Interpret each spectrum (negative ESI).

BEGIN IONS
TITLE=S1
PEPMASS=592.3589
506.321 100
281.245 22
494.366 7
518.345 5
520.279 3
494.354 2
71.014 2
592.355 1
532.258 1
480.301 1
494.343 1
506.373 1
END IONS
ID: Tentative formulas, best first: C29H55NO9P- (score 0.56, explains 96%). Under C29H55NO9P-: fragments: 506.321 C25H49NO7P-, 281.245 C18H33O2-. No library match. Elutes at 3.1 min. Energy setting: 30.

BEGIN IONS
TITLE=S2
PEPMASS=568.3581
494.360 100 C25H53NO6P- loss of C2H2O3
436.282 4 C21H43NO6P- loss of C6H12O3
59.014 1
END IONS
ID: Tentative composition C27H55NO9P-. Elutes at 3.1 min. Energy setting: 30.

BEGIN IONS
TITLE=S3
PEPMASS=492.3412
492.341 100 C25H51NO6P- precursor
283.262 7 C18H35O2-
480.321 4
403.261 3 C21H40O5P- loss of C4H11NO
480.288 3
431.285 1
431.302 1
421.266 1
END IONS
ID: Tentative composition C25H51NO6P-. A better scan would help confirm this. Elutes at 3.2 min. Energy setting: 30.

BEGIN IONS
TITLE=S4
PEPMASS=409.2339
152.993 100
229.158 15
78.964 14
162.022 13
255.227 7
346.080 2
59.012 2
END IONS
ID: A weak lead: LPA 16:0, C19H39O7P, [M-H]-. Some main peaks are unassigned, so the spectrum may be mixed. Elutes at 3.1 min. Energy setting: 30.

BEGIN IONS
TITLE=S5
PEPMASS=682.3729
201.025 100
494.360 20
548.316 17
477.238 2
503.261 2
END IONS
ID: Tentative formulas, best first: C35H56NO12- (score 0.16, explains 100%). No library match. Elutes at 3.2 min. Energy setting: 30.

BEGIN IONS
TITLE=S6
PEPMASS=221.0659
59.015 100 C2H3O2- loss of C6H10O5
71.013 10 C3H3O2- loss of C5H10O5
73.028 3
101.019 2
85.030 2
113.021 2
83.015 2
148.976 1
43.019 1
END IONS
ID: Tentative composition C8H13O7-. Elutes at 3.1 min. Energy setting: 30.
Chance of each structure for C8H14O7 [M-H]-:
- 10% CC(=O)OCC(O)C1OC(O)C(O)C1O
- 10% CC(=O)OCC1OC(O)C(O)C(O)C1O
- 4% [(2S,3R,5S,6R)-2,3,4,5,6-pentahydroxycyclohexyl] acetate, CC(=O)OC1C(O)C(O)C(O)C(O)C1O
- 3% CC(=O)OC1OC(C(O)CO)C(O)C1O
- 73% other

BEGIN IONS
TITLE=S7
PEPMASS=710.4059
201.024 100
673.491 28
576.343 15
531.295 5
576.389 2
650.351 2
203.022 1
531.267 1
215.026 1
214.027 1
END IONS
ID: Tentative formulas, best first: C37H60NO12- (score 0.13, explains 81%). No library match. Elutes at 3.1 min. Energy setting: 30.

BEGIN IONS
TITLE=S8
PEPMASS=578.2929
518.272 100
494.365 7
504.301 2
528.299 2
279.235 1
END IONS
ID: Tentative composition C28H50ClNO7P-. A better scan would help confirm this. Some main peaks are unassigned, so the spectrum may be mixed. Elutes at 3.1 min. Energy setting: 30.

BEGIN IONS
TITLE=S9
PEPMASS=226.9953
112.985 100
71.015 95 C3H3O2- loss of C3H5ClO5
99.008 60 C4H3O3- loss of C2H5ClO4
142.997 29 C5H3O5- loss of CH5ClO2
111.008 25 C5H3O3- loss of CH5ClO4
84.993 23 C3HO3- loss of C3H7ClO4
41.004 22 C2HO- loss of C4H7ClO6
55.018 19 C3H3O- loss of C3H5ClO6
87.008 18 C3H3O3- loss of C3H5ClO4
83.012 13 C4H3O2- loss of C2H5ClO5
115.003 8 C4H3O4- loss of C2H5ClO3
57.035 2
46.997 2
END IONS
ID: Tentative composition C6H8ClO7-. Elutes at 3.1 min. Energy setting: 30.
Chance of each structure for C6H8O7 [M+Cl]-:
- 9% 5-[(1S)-1,2-dihydroxyethyl]-3,4,5-trihydroxyfuran-2-one, O=C1OC(O)(C(O)CO)C(O)=C1O
- 6% O=C1OC(C(O)CO)C(O)=C1OO
- 85% other

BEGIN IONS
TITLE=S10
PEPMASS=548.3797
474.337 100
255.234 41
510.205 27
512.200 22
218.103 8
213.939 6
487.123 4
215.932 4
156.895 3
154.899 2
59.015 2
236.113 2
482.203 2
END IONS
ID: Tentative formulas, best first: C28H54NO9- (score 0.30, explains 52%). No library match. Elutes at 3.1 min. Energy setting: 30.

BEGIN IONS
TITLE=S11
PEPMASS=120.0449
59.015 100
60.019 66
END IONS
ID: Composition C7H6NO-; not identified further. Another ion of the same compound would help confirm this. Some main peaks are unassigned, so the spectrum may be mixed. Elutes at 3.2 min. Energy setting: 30.

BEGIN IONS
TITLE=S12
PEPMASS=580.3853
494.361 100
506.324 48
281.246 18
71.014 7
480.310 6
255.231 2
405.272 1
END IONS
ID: Tentative composition C29H57NO8P-. The selected precursor is its M+2 isotope peak. Elutes at 3.1 min. Energy setting: 30.

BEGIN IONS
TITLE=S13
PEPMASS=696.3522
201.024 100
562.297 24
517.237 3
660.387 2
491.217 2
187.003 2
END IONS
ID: Tentative formulas, best first: C42H50NO8- (score 0.47, explains 93%); C35H54NO13- (score 0.19, explains 93%). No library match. Elutes at 3.1 min. Energy setting: 30.

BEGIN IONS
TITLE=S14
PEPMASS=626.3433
552.307 100 C29H47NO7P- loss of C3H6O2
327.232 17
590.152 10
494.361 9
283.241 5 C21H31-
590.124 3
224.068 2
552.403 1
END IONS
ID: Probably LPC 22:6, C30H50NO7P, as [M+CH3COO]-. A better scan would help confirm this. Elutes at 3.1 min. Energy setting: 30.

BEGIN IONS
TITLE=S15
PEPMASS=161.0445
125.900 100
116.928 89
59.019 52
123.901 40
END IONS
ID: Tentative composition C6H9O5-. Another ion of the same compound would help confirm this. Some main peaks are unassigned, so the spectrum may be mixed. Elutes at 3.1 min. Energy setting: 30.

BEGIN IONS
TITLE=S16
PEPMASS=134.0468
107.037 100 C4H3N4- loss of HCN
92.030 35
134.049 32 C5H4N5- precursor
92.022 9
65.018 7
END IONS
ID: [M-H]- of C5H5N5; best candidate, uncertain: Adenine, Nc1nc[nH]c2ncnc1-2. Likely class: Imidazopyrimidines. Elutes at 3.1 min. Energy setting: 30.
Chance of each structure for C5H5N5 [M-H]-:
- 63% Adenine, Nc1nc[nH]c2ncnc1-2
- 5% 1H-Pyrazolo[3,4-d]pyrimidin-4-amine, Nc1ncnc2[nH]ncc12
- 32% other

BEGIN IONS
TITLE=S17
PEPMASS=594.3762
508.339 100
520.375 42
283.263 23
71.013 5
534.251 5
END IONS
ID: Mass differences fit C2H2O3 to 520.375. Tentative formulas, best first: C29H57NO9P- (score 0.52, explains 92%); C36H52NO6- (score 0.15, explains 92%). Under C29H57NO9P-: assigned ions: 520.375 C27H55NO6P-, 508.339 C25H51NO7P-, 283.263 C18H35O2-, 71.013 C3H3O2-. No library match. Elutes at 3.1 min. Energy setting: 30.

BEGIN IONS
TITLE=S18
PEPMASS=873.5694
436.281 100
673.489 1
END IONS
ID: Composition C42H87N2O12P2-; not identified further. Another ion of the same compound would help confirm this. Elutes at 3.1 min. Energy setting: 30.

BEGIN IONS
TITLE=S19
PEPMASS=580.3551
506.322 100 C25H49NO7P- loss of C3H6O2
281.247 47 C18H33O2-
494.355 40 C25H53NO6P- loss of C3H2O3
520.273 19
71.013 2
518.265 1
224.071 1
504.707 1
END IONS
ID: A weak lead: LPC 18:1, C26H52NO7P, [M+CH3COO]-. A better scan would help confirm this. Elutes at 3.1 min. Energy setting: 30.

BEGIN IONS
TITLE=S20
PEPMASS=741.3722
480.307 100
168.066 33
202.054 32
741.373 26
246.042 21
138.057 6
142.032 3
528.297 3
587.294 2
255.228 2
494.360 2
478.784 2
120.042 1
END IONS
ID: Tentative formulas, best first: C43H53N2O9- (score 0.08, explains 88%). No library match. Elutes at 3.1 min. Energy setting: 30.

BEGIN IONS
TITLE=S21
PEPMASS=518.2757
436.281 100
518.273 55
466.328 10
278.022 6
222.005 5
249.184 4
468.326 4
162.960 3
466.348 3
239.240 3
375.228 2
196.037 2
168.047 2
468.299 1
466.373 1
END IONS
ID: Tentative formulas, best first: C28H40NO8- (score 0.38, explains 63%). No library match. Elutes at 3.1 min. Energy setting: 30.

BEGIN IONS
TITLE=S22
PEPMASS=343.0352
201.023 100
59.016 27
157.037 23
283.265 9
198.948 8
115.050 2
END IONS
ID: Low-mass fragments fit 59.016 C2H3O2-. Tentative formulas, best first: C11H13N4O5P2- (score 0.11, explains 89%). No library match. Elutes at 3.1 min. Energy setting: 30.

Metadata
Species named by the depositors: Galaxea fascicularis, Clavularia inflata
Instrument: ABI Sciex 6600 TripleTOF
Material: whole coral holobiont
Method: HILIC, negative mode
Time: 72 h
Treatment: control (27 °C)
Sample: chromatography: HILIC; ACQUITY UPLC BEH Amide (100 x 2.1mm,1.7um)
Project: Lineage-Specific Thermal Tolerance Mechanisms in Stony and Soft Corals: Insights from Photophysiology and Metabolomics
